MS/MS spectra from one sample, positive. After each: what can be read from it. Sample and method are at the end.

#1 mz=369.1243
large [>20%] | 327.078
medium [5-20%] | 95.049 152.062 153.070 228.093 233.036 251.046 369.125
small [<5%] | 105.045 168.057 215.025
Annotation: Tentatively diphenyl (4-propan-2-ylphenyl) phosphate, CC(C)c1ccc(OP(=O)(Oc2ccccc2)Oc2ccccc2)cc1 or a related isomer (C21H21O4P, [M+H]+). Class: Organic phosphoric acids and derivatives. Confidence 0.51. Eluted at 470 s.
Annotated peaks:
m/z 95.049 C6H7O+
m/z 152.062 C12H8+•
m/z 153.070 C12H9+
m/z 233.036 C12H10O3P+ loss of C9H12O
m/z 251.046 C12H12O4P+ loss of C9H10
m/z 327.078 C18H16O4P+ loss of C3H6
m/z 369.125 C21H22O4P+ precursor
Possible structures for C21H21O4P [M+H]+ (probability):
2-Isopropylphenyl diphenyl phosphate, CC(C)c1ccccc1OP(=O)(Oc1ccccc1)Oc1ccccc1: 30%
diphenyl (4-propan-2-ylphenyl) phosphate, CC(C)c1ccc(OP(=O)(Oc2ccccc2)Oc2ccccc2)cc1: 19%
diphenyl (3-propan-2-ylphenyl) phosphate, CC(C)c1cccc(OP(=O)(Oc2ccccc2)Oc2ccccc2)c1: 3%
other: 48%

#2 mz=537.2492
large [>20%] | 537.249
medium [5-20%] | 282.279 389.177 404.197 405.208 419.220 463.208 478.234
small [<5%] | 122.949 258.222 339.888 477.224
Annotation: Likely formula C32H32N4O4 ([M+H]+, ion C32H33N4O4+). Class: Tetrapyrroles and derivatives. This scan alone may not settle the call. Confidence 0.85. Eluted at 471 s.
Annotated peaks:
m/z 404.197 C24H26N3O3+ loss of C8H7NO
m/z 478.234 C30H30N4O2+•
m/z 537.249 C32H33N4O4+ precursor
Possible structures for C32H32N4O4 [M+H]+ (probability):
CCC1=C(C)C2=CC3=NC(=CC4=NC(=CC5=NC(=CC1=N2)C(C)=C5)C(C)=C4CCC(=O)O)C(CCC(=O)O)=C3C: 11%
C=Cc1c(C)c2cc3nc(cc4[nH]c(cc5nc(cc1[nH]2)C(C)=C5CC)c(C)c4C(=O)O)C(CCC(=O)O)=C3C: 7%
CCC1=C(C)C2=CC3=NC(=CC4=NC(=CC5=NC(=CC1=N2)C(C)=C5C(=O)O)C(C)=C4CC)C(CCC(=O)O)=C3C: 3%
other: 79%

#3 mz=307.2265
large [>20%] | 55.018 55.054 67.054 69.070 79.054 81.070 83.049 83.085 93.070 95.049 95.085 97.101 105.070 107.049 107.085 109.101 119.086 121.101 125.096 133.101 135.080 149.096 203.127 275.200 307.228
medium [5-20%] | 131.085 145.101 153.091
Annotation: Tentatively the lipid FA 18:4;O methyl ester (C19H30O3, [M+H]+). Confidence 0.51. Eluted at 477 s.
Annotated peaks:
m/z 55.018 C3H3O+
m/z 55.054 C4H7+
m/z 67.054 C5H7+
m/z 69.070 C5H9+
m/z 79.054 C6H7+
m/z 81.070 C6H9+
m/z 83.049 C5H7O+
m/z 83.085 C6H11+
m/z 93.070 C7H9+
m/z 95.049 C6H7O+
m/z 95.085 C7H11+
m/z 97.101 C7H13+
m/z 105.070 C8H9+
m/z 107.049 C7H7O+
m/z 107.085 C8H11+
m/z 109.101 C8H13+ loss of C11H18O3
m/z 119.086 C9H11+ loss of C10H20O3
m/z 121.101 C9H13+ loss of C10H18O3
m/z 125.096 C8H13O+ loss of C11H18O2
m/z 131.085 C10H11+ loss of C9H20O3
m/z 133.101 C10H13+ loss of C9H18O3
m/z 135.080 C9H11O+ loss of C10H20O2
m/z 145.101 C11H13+ loss of C8H18O3
m/z 149.096 C10H13O+ loss of C9H18O2
m/z 153.091 C9H13O2+ loss of C10H18O
m/z 275.200 C18H27O2+ loss of CH4O
m/z 307.228 C19H31O3+ precursor

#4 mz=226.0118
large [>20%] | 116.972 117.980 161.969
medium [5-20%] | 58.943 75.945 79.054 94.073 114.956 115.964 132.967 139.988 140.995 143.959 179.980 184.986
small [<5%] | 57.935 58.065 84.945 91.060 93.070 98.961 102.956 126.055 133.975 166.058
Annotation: Likely inorganic or metal-containing ion. Confidence 0.80. Eluted at 479 s.

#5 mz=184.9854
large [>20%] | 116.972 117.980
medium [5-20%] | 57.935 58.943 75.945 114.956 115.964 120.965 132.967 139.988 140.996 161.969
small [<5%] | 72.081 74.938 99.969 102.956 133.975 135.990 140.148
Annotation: Likely inorganic or metal-containing ion. Confidence 0.80. Eluted at 481 s.

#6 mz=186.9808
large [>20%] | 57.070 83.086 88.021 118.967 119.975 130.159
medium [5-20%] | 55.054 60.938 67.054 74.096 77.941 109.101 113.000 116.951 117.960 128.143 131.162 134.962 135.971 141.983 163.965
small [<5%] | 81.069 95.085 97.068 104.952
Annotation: Likely inorganic or metal-containing ion. Confidence 0.80. Eluted at 481 s.

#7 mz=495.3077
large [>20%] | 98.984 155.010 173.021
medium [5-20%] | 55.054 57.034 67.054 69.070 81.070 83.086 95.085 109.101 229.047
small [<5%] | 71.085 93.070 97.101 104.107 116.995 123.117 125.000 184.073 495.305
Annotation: Likely formula C24H47O8P ([M+H]+, ion C24H48O8P+). Class: Glycerophospholipids. Confidence 0.99. Eluted at 483 s.
Annotated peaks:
m/z 55.054 C4H7+
m/z 57.034 C3H5O+
m/z 67.054 C5H7+
m/z 69.070 C5H9+
m/z 81.070 C6H9+
m/z 83.086 C6H11+
m/z 95.085 C7H11+
m/z 97.101 C7H13+
m/z 98.984 H4O4P+
m/z 109.101 C8H13+
m/z 123.117 C9H15+
m/z 155.010 C3H8O5P+
m/z 173.021 C3H10O6P+
m/z 229.047 C6H14O7P+
m/z 495.305 C24H48O8P+ precursor

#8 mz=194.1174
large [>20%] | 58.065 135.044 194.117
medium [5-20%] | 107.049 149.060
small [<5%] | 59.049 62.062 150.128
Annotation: [M]+ of C11H16NO2; best candidate, uncertain: (4-carboxyphenyl)methyl-trimethylazanium, C[N+](C)(C)Cc1ccc(C(=O)O)cc1. Confidence 0.57. Eluted at 483 s.
Annotated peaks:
m/z 58.065 C3H8N+ loss of C8H8O2
m/z 59.049 C3H7O+ loss of C8H9NO
m/z 107.049 C7H7O+ loss of C4H9NO
m/z 135.044 C8H7O2+ loss of C3H9N
m/z 149.060 C9H9O2+ loss of C2H7N
m/z 194.117 C11H16NO2+ precursor
Possible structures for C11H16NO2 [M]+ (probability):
(4-carboxyphenyl)methyl-trimethylazanium, C[N+](C)(C)Cc1ccc(C(=O)O)cc1: 57%
(3-carboxyphenyl)methyl-trimethylazanium, C[N+](C)(C)Cc1cccc(C(=O)O)c1: 6%
other: 37%

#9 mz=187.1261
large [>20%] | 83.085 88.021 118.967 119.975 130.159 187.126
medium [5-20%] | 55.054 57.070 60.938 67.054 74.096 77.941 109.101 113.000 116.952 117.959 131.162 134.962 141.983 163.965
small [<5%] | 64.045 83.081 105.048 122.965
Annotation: [M+H]+ of C9H18N2S; best candidate, uncertain: 3-cyclohexyl-1,1-dimethylthiourea, CN(C)C(=S)NC1CCCCC1. This scan alone may not settle the call. Confidence 0.69. Eluted at 483 s.
Annotated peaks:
m/z 55.054 C4H7+ loss of C5H12N2S
m/z 57.070 C4H9+ loss of C5H10N2S
m/z 67.054 C5H7+ loss of C4H12N2S
m/z 74.096 C4H12N+ loss of C5H7NS
m/z 83.085 C6H11+ loss of C3H8N2S
m/z 88.021 C3H6NS+ loss of C6H13N
m/z 105.048 C3H9N2S+ loss of C6H10
m/z 109.101 C8H13+ loss of CH6N2S
m/z 187.126 C9H19N2S+ precursor
Possible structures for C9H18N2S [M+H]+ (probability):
3-cyclohexyl-1,1-dimethylthiourea, CN(C)C(=S)NC1CCCCC1: 69%
other: 31%

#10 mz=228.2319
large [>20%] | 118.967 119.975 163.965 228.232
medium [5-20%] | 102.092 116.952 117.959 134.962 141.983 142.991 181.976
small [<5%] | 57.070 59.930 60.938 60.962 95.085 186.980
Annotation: Likely inorganic or metal-containing ion. Confidence 0.80. Eluted at 485 s.

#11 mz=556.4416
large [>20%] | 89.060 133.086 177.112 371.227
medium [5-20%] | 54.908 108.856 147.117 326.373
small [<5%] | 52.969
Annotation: [M+NH4]+ of C28H58O9; probably Octaethylene glycol monododecyl ether, CCCCCCCCCCCCOCCOCCOCCOCCOCCOCCOCCOCCO or a near isomer. Class: Organooxygen compounds. Confidence 0.74. Eluted at 487 s.
Annotated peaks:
m/z 89.060 C4H9O2+
m/z 133.086 C6H13O3+
m/z 147.117 C11H15+
m/z 177.112 C8H17O4+
m/z 371.227 C16H35O9+ loss of C12H27N
Possible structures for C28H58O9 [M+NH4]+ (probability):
Octaethylene glycol monododecyl ether, CCCCCCCCCCCCOCCOCCOCCOCCOCCOCCOCCOCCO: 74%
other: 26%

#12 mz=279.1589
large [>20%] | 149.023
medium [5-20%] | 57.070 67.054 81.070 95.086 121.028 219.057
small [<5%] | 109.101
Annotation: Tentatively Dibutyl phthalate, CCCCOC(=O)c1ccccc1C(=O)OCCCC or a related isomer (C16H22O4, [M+H]+). Class: Benzene and substituted derivatives. Confidence 0.65. Eluted at 491 s.
Annotated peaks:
m/z 57.070 C4H9+
m/z 67.054 C5H7+
m/z 81.070 C6H9+ loss of C10H14O4
m/z 95.086 C7H11+ loss of C9H12O4
m/z 121.028 C7H5O2+ loss of C9H18O2
m/z 149.023 C8H5O3+ loss of C8H18O
Possible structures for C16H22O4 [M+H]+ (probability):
Dibutyl phthalate, CCCCOC(=O)c1ccccc1C(=O)OCCCC: 65%
Diisobutyl phthalate, CC(C)COC(=O)c1ccccc1C(=O)OCC(C)C: 8%
other: 27%

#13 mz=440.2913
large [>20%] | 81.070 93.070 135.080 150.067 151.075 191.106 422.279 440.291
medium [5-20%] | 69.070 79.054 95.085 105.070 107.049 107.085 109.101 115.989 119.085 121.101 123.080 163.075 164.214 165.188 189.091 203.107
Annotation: Tentative formulas, best first: C24H43NO4P+ (90% of fragment height); C26H38N3O3+ (96% of fragment height). The first would be C24H42NO4P as [M+H]+. If C24H43NO4P+: assigned ions: 135.080 C9H11O+, 123.080 C8H11O+, 121.101 C9H13+, 119.085 C9H11+, 109.101 C8H13+, 107.085 C8H11+, 107.049 C7H7O+, 105.070 C8H9+, 95.085 C7H11+, 93.070 C7H9+, 81.070 C6H9+, 79.054 C6H7+, 69.070 C5H9+. Eluted at 494 s.

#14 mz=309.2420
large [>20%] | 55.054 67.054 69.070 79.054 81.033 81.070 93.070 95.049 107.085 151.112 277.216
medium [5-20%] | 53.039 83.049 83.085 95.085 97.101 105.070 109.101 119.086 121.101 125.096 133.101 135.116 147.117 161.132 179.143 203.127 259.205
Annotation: Tentatively the lipid FA 18:3;O methyl ester (C19H32O3, [M+H]+). Confidence 0.63. Eluted at 496 s.
Annotated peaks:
m/z 53.039 C4H5+
m/z 55.054 C4H7+
m/z 67.054 C5H7+
m/z 69.070 C5H9+
m/z 79.054 C6H7+
m/z 81.033 C5H5O+
m/z 81.070 C6H9+
m/z 83.049 C5H7O+
m/z 83.085 C6H11+
m/z 93.070 C7H9+
m/z 95.049 C6H7O+
m/z 95.085 C7H11+
m/z 97.101 C7H13+
m/z 105.070 C8H9+
m/z 107.085 C8H11+
m/z 109.101 C8H13+
m/z 119.086 C9H11+ loss of C10H22O3
m/z 121.101 C9H13+ loss of C10H20O3
m/z 125.096 C8H13O+ loss of C11H20O2
m/z 133.101 C10H13+ loss of C9H20O3
m/z 135.116 C10H15+ loss of C9H18O3
m/z 147.117 C11H15+ loss of C8H18O3
m/z 151.112 C10H15O+ loss of C9H18O2
m/z 161.132 C12H17+ loss of C7H16O3
m/z 179.143 C12H19O+ loss of C7H14O2
m/z 259.205 C18H27O+ loss of CH6O2
m/z 277.216 C18H29O2+ loss of CH4O

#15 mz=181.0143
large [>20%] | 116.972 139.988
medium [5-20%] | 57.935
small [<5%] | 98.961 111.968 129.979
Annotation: Likely inorganic or metal-containing ion. Confidence 0.80. Eluted at 498 s.

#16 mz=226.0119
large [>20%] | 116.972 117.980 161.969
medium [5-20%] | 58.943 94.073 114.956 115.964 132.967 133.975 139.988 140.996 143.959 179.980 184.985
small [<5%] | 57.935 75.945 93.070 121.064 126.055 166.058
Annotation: Likely inorganic or metal-containing ion. Confidence 0.80. Eluted at 499 s.

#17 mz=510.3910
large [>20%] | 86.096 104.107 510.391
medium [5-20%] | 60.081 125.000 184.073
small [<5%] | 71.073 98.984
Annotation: Likely formula C26H56NO6P ([M+H]+, ion C26H57NO6P+). Class: Glycerophospholipids. Confidence 0.91. Eluted at 500 s.
Annotated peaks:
m/z 60.081 C3H10N+
m/z 86.096 C5H12N+
m/z 98.984 H4O4P+
m/z 104.107 C5H14NO+
m/z 125.000 C2H6O4P+
m/z 184.073 C5H15NO4P+
m/z 510.391 C26H57NO6P+ precursor

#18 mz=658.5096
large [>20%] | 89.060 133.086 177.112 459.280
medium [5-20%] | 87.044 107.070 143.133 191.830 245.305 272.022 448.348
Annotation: Likely formula C33H68O11 ([M+NH4]+, ion C33H72NO11+). Class: Organooxygen compounds. Confidence 0.77. Eluted at 504 s.
Annotated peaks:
m/z 87.044 C4H7O2+
m/z 89.060 C4H9O2+
m/z 107.070 C4H11O3+
m/z 133.086 C6H13O3+
m/z 177.112 C8H17O4+
m/z 459.280 C20H43O11+ loss of C13H29N
Possible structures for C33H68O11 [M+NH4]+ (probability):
C13-Alcohol-10-ethoxylate, CCCCCCCCCCCCCOCCOCCOCCOCCOCCOCCOCCOCCOCCOCCO: 23%
CCCCCCCCCCCC(C)OCCOCCOCCOCCOCCOCCOCCOCCOCCOCCO: 20%
CC(C)CCCCCCCCCCOCCOCCOCCOCCOCCOCCOCCOCCOCCOCCO: 5%
other: 52%

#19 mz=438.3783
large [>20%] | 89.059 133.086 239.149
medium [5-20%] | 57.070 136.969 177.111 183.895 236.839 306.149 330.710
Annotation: Likely formula C23H48O6 ([M+NH4]+, ion C23H52NO6+). Class: Organooxygen compounds. Confidence 0.88. Eluted at 504 s.
Annotated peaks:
m/z 57.070 C4H9+
m/z 239.149 C10H23O6+ loss of C13H29N
Possible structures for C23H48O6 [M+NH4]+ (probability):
2-[2-[2-[2-(2-tridecoxyethoxy)ethoxy]ethoxy]ethoxy]ethanol, CCCCCCCCCCCCCOCCOCCOCCOCCOCCO: 13%
CCCCCCCCCCCC(C)OCCOCCOCCOCCOCCO (in silico): 8%
CCCCCCCC(CCCCC)OCCOCCOCCOCCOCCO: 3%
other: 76%

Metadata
Species: Mus musculus
Acquired on: Q Exactive
Genotype: heterozygous Baat knockout
Material: feces
Extract: 70% methanol
Study: BAAT knockout mouse metabolome
Tags: Mouse, bile acid, BAAT
Accession: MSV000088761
